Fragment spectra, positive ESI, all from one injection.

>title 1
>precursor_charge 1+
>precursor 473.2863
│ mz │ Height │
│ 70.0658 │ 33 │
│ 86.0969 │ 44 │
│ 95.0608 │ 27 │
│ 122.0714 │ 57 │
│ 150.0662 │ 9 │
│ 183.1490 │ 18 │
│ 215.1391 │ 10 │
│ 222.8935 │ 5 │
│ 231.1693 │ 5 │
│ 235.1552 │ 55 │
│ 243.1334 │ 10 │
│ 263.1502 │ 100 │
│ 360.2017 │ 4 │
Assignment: By mass alone: 122.0714 C6H8N3+, 95.0608 C5H7N2+, 86.0969 C5H12N+. Possible markers: 86.0969 (leucine or isoleucine immonium). Eluted at 2.2 min.

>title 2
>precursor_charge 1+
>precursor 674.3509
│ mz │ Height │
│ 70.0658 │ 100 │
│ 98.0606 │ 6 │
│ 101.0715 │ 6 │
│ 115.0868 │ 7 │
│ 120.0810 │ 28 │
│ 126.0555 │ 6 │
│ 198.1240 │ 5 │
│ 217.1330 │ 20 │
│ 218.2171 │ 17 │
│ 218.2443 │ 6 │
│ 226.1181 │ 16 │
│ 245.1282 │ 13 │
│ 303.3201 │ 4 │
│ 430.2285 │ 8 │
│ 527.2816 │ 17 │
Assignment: Tentatively CC(C)C(NC(=O)C(CO)NC(=O)C(CCC(N)=O)NC(=O)C1CCCN1C(=O)C1CCCN1C(=O)C(N)Cc1ccccc1)C(=O)O or a related isomer (C32H47N7O9, [M+H]+). Eluted at 2.3 min.
Candidates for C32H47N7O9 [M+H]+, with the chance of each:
CC(C)C(NC(=O)C(CO)NC(=O)C(CCC(N)=O)NC(=O)C1CCCN1C(=O)C1CCCN1C(=O)C(N)Cc1ccccc1)C(=O)O (0.69)
something else (0.31)
Fragment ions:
70.0658 C4H8N+
98.0606 C5H8NO+
101.0715 C4H9N2O+
115.0868 C5H11N2O+
120.0810 C8H10N+
126.0555 C6H8NO2+
198.1240 C9H16N3O2+
217.1330 C13H17N2O+
226.1181 C10H16N3O3+
245.1282 C14H17N2O2+
527.2816 C23H39N6O8+

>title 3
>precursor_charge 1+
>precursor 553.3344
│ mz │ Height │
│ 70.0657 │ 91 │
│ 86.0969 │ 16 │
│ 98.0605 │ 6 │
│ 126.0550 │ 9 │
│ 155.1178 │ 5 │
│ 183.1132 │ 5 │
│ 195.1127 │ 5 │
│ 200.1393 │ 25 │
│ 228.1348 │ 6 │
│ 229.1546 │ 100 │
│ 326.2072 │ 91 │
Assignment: Tentatively CCC(C)C(NC(=O)C(N)CC(N)=O)C(=O)N1CCCC1C(=O)N1CCCC1C(=O)NC(CC(C)C)C(=O)O or a related isomer (C26H44N6O7, [M+H]+). A better scan would help confirm this. Eluted at 2.2 min.
Candidates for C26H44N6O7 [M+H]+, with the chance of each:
CCC(C)C(NC(=O)C(N)CC(N)=O)C(=O)N1CCCC1C(=O)N1CCCC1C(=O)NC(CC(C)C)C(=O)O (0.30)
CCC(C)C(NC(=O)C1CCCN1C(=O)C1CCCN1C(=O)C(NC(=O)C(N)CC(N)=O)C(C)CC)C(=O)O (in silico) (0.09)
something else (0.61)
Fragment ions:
70.0657 C4H8N+
86.0969 C5H12N+
98.0605 C5H8NO+
126.0550 C6H8NO2+
155.1178 C8H15N2O+
183.1132 C9H15N2O2+
195.1127 C10H15N2O2+
200.1393 C9H18N3O2+
228.1348 C10H18N3O3+
229.1546 C11H21N2O3+
326.2072 C16H28N3O4+

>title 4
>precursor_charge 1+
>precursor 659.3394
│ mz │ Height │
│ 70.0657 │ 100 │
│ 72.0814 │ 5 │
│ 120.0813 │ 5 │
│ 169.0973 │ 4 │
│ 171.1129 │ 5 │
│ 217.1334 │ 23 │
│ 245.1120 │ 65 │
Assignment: [M+H]+ of C32H46N6O9; probably CC(NC(=O)C(N)C(C)C)C(=O)N1CCCC1C(=O)NC(Cc1ccccc1)C(=O)N1CCCC1C(=O)NC(CCC(=O)O)C(=O)O or a near isomer. Eluted at 2.1 min.
Candidates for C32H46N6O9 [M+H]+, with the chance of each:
CC(NC(=O)C(N)C(C)C)C(=O)N1CCCC1C(=O)NC(Cc1ccccc1)C(=O)N1CCCC1C(=O)NC(CCC(=O)O)C(=O)O (0.73)
something else (0.27)
Fragment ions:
70.0657 C4H8N+
72.0814 C4H10N+
120.0813 C8H10N+
169.0973 C8H13N2O2+
171.1129 C8H15N2O2+
217.1334 C13H17N2O+
245.1120 C8H15N5O4+•

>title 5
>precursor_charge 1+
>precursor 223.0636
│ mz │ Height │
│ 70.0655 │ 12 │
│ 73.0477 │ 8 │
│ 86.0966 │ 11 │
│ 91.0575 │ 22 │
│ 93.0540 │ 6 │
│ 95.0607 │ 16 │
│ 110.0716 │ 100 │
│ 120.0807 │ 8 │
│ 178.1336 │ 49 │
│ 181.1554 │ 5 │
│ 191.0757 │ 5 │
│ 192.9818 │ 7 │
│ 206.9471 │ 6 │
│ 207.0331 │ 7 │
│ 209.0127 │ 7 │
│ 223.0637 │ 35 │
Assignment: Likely metal adduct ion. A better scan would help confirm this. Eluted at 2.2 min.

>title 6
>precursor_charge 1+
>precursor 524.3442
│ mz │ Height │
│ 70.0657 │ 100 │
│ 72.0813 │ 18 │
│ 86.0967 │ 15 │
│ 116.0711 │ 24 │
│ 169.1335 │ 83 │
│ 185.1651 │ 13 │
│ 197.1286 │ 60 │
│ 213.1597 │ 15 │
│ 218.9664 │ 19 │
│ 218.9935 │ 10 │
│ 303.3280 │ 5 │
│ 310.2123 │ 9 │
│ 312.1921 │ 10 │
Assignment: Tentatively CC(C)CC(NC(=O)C(N)C(C)C)C(=O)N1CCCC1C(=O)NC(C(=O)N1CCCC1C(=O)O)C(C)C or a related isomer (C26H45N5O6, [M+H]+). Class: Polypeptides. Eluted at 2.2 min.
Candidates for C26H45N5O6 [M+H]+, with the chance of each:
CC(C)CC(NC(=O)C(N)C(C)C)C(=O)N1CCCC1C(=O)NC(C(=O)N1CCCC1C(=O)O)C(C)C (0.60)
CCC(C)C(NC(=O)C(N)C(C)C)C(=O)N1CCCC1C(=O)NC(C(=O)N1CCCC1C(=O)O)C(C)C (in silico) (0.03)
something else (0.37)
Fragment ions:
70.0657 C4H8N+
72.0813 C4H10N+
86.0967 C5H12N+
116.0711 C5H10NO2+
169.1335 C9H17N2O+
185.1651 C10H21N2O+
197.1286 C10H17N2O2+
213.1597 C11H21N2O2+
310.2123 C16H28N3O3+
312.1921 C15H26N3O4+

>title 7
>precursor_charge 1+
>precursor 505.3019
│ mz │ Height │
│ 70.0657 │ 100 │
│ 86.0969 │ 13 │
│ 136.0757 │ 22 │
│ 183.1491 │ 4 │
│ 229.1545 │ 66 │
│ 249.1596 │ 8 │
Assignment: Tentatively CCC(C)C(NC(=O)C1CCCN1C(=O)C(NC(=O)C(N)Cc1ccc(O)cc1)C(C)CC)C(=O)O or a related isomer (C26H40N4O6, [M+H]+). Eluted at 2.2 min.
Fragment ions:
70.0657 C4H8N+
86.0969 C5H12N+
136.0757 C8H10NO+
183.1491 C10H19N2O+
229.1545 C11H21N2O3+
249.1596 C14H21N2O2+

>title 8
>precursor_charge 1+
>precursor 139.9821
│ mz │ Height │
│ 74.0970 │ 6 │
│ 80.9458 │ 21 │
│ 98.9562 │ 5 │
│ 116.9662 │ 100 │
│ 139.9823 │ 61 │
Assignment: Likely inorganic or metal-containing ion. Eluted at 2.3 min.

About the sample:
The study covers: Botrytis cinerea, Bacillus subtilis
Acquired on: Q Exactive HF
Method: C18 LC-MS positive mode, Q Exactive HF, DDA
Title: Botrytis-Bacillus - Interaction
MassIVE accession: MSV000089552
